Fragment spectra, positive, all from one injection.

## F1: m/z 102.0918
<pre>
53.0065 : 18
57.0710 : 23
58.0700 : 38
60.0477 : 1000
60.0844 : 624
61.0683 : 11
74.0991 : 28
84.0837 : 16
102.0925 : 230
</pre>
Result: Best ion formula, uncertain: C5H12NO+. RT = 186 s

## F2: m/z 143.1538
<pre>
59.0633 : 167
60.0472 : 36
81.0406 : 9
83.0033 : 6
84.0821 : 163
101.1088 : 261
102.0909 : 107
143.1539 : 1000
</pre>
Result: Best ion formula, uncertain: C8H19N2+. This spectrum alone may not be enough to confirm it. RT = 186 s

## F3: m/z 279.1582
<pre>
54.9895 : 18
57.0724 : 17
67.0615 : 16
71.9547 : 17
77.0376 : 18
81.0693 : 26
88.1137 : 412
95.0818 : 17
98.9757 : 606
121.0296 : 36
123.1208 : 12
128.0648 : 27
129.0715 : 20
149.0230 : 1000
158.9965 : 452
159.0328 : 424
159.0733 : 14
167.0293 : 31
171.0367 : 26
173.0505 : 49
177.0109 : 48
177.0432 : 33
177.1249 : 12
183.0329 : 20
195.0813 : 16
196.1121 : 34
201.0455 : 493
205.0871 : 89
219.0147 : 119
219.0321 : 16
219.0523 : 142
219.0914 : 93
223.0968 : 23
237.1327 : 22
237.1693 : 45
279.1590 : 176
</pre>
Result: Likely calcium adduct ion: CaC10H27N2O4+. Confidence 0.73. RT = 201 s

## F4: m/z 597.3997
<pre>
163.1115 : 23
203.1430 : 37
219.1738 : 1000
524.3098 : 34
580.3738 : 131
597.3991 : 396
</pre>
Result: Mass differences fit NH3 to 580.3738. Ranked ion formulas (unconfirmed): C34H53N4O5+ (score 0.43, explains 100%). RT = 194 s

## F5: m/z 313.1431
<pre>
91.0545 : 674 <C7H7+>
121.0292 : 27
149.0234 : 1000 <C8H5O3+>
170.0840 : 11
171.1182 : 11
183.0992 : 16
196.1403 : 17
205.0874 : 334 <C12H13O3+>
212.1078 : 18
212.1417 : 24
239.0646 : 53
295.2921 : 28
296.1622 : 38
313.1429 : 512 <C19H21O4+ (precursor)>
</pre>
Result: Likely Benzyl butyl phthalate, CCCCOC(=O)c1ccccc1C(=O)OCc1ccccc1 or a close isomer (C19H20O4, [M+H]+). Class: Benzene and substituted derivatives. Confidence 0.81. RT = 186 s.
Possible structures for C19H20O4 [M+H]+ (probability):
Benzyl butyl phthalate, CCCCOC(=O)c1ccccc1C(=O)OCc1ccccc1 (45%)
other (55%)

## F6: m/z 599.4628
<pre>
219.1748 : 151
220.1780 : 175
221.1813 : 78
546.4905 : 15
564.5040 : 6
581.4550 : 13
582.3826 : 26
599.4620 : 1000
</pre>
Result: Best ion formula, uncertain: C36H64NaO5+. Another ion of the same compound would help confirm this. RT = 190 s

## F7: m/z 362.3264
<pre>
57.0736 : 46
67.0572 : 13
71.0881 : 43
81.0716 : 28
83.0868 : 24
85.1030 : 32
95.0869 : 50
97.1028 : 25
109.1024 : 36
123.1170 : 32
137.1324 : 18
235.2418 : 23
253.2532 : 295 <C17H33O+>
271.2636 : 77 <C17H35O2+ (C3H9NO2 lost)>
327.2896 : 1000 <C20H39O3+ (H2O + NH3 lost)>
345.2999 : 502 <C20H41O4+ (NH3 lost)>
362.3267 : 160 <C20H44NO4+ (precursor)>
</pre>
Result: Likely the lipid MG 17:0 (C20H40O4, [M+NH4]+). Confidence 0.83. RT = 187 s

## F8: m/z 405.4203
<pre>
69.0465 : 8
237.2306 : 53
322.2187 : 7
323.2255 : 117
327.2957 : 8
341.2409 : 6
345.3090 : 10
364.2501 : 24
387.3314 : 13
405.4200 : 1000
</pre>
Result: Best ion formula, uncertain: C27H53N2+. RT = 187 s

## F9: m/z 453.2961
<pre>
71.0875 : 21
107.9650 : 37
109.0024 : 16
127.0184 : 27
165.0322 : 37
239.1468 : 29
240.1545 : 12
327.0675 : 13
327.0861 : 13
327.2900 : 1000 <C20H39O3+>
338.1885 : 57
352.3125 : 14
368.2829 : 102
369.1156 : 24
393.1945 : 15
411.1660 : 15
411.1768 : 25
418.3793 : 33
435.2837 : 628
435.3374 : 16
435.3787 : 44
436.3775 : 16
453.2898 : 280
</pre>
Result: Best ion formula, uncertain: C22H46O7P+. This scan alone may not settle the call. Confidence 0.73. RT = 189 s

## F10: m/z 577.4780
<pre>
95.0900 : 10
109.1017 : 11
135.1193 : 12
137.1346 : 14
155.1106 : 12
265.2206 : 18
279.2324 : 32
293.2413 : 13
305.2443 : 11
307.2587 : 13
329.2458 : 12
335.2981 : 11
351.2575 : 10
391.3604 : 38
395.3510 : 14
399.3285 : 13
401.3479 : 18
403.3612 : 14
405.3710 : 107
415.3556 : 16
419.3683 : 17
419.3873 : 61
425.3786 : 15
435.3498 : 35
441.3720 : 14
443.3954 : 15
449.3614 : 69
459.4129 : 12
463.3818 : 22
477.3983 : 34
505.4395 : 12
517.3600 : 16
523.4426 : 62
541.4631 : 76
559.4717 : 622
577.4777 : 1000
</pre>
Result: Mass differences fit H2O to 559.4717. Ranked ion formulas (unconfirmed): C36H65O5+ (score 0.20, explains 68%). RT = 190 s

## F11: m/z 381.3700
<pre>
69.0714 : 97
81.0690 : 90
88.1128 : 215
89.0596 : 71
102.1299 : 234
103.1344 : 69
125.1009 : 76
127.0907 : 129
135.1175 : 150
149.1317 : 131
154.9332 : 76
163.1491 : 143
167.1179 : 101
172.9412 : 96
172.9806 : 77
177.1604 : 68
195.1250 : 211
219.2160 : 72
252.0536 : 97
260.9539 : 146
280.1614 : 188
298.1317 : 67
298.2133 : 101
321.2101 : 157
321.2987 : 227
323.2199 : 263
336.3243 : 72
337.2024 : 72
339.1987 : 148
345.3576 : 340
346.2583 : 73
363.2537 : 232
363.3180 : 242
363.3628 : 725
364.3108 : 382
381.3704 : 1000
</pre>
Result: Best ion formula, uncertain: C25H49O2+. This scan alone may not settle the call. RT = 197 s

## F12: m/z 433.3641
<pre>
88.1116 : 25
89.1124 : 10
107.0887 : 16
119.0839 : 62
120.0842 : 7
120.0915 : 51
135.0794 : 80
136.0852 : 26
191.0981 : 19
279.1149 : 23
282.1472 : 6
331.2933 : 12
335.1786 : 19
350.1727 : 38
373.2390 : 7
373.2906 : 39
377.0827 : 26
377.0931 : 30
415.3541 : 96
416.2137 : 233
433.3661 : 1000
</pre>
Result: Best ion formula, uncertain: C26H50NaO3+. Another ion of the same compound would help confirm this. RT = 184 s

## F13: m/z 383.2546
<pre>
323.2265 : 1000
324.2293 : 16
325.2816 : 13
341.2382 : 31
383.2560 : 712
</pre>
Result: The ion is C20H40KO4+. Another ion of the same compound would help confirm this. Much of the strong signal is not assigned to this ion. RT = 188 s

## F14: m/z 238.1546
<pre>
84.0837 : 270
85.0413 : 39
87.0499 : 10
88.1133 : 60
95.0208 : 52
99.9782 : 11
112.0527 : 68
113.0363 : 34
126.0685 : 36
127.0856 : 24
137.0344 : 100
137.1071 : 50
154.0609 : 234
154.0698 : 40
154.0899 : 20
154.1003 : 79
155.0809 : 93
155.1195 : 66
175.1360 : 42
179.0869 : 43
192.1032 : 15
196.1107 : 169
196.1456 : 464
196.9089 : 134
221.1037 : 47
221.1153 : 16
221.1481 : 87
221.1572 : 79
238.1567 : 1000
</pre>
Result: Best ion formula, uncertain: C12H20N3O2+. This scan alone may not settle the call. RT = 186 s

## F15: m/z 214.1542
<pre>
59.0560 : 20
77.0370 : 23
84.0824 : 24
85.0391 : 191 <C3H5N2O+>
95.0868 : 34
113.0334 : 387
113.9505 : 27
127.0867 : 436 <C6H11N2O+ (C4H9NO lost)>
128.0955 : 29
130.0984 : 10
131.0818 : 29
132.0755 : 39
154.0849 : 64
154.9693 : 86
155.0820 : 396 <C7H11N2O2+ (C3H9N lost)>
161.1314 : 33
172.0935 : 34
172.9834 : 11
197.0858 : 48
197.1277 : 833 <C10H17N2O2+ (NH3 lost)>
199.1314 : 48
214.1543 : 1000 <C10H20N3O2+ (precursor)>
</pre>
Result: Best ion formula, uncertain: C10H20N3O2+. Confidence 0.74. RT = 186 s

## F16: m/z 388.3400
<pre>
57.0737 : 26
71.0870 : 32
83.0508 : 21
101.0609 : 102 <C5H9O2+>
111.0439 : 177 <C6H7O2+>
129.0547 : 587 <C6H9O3+>
147.0655 : 175 <C6H11O4+>
241.1805 : 173
259.1917 : 240 <C14H27O4+ (piece *OC(=O)CCCCC(=O)OCC(CC)CCCC)>
371.1873 : 11
371.2333 : 21
371.3165 : 1000 <C22H43O4+ (NH3 lost)>
388.3434 : 139 <C22H46NO4+ (precursor)>
</pre>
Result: [M+NH4]+ of C22H42O4, probably Di(2-ethylhexyl) adipate, CCCCC(CC)COC(=O)CCCCC(=O)OCC(CC)CCCC. Class: Fatty Acyls. Confidence 0.85. RT = 201 s.
Possible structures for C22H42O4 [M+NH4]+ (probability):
Di(2-ethylhexyl) adipate, CCCCC(CC)COC(=O)CCCCC(=O)OCC(CC)CCCC (85%)
Dioctyl adipate, CCCCCCCCOC(=O)CCCCC(=O)OCCCCCCCC (7%)
other (8%)

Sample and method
Organism: Homo sapiens
Study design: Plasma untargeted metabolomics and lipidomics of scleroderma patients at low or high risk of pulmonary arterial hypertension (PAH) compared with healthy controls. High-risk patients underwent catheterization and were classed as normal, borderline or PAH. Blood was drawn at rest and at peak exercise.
This injection: material: plasma; treatment: peak exercise; clinical group: scleroderma, low risk of PAH; method: reversed-phase LC-MS, positive mode, QTOF
Project: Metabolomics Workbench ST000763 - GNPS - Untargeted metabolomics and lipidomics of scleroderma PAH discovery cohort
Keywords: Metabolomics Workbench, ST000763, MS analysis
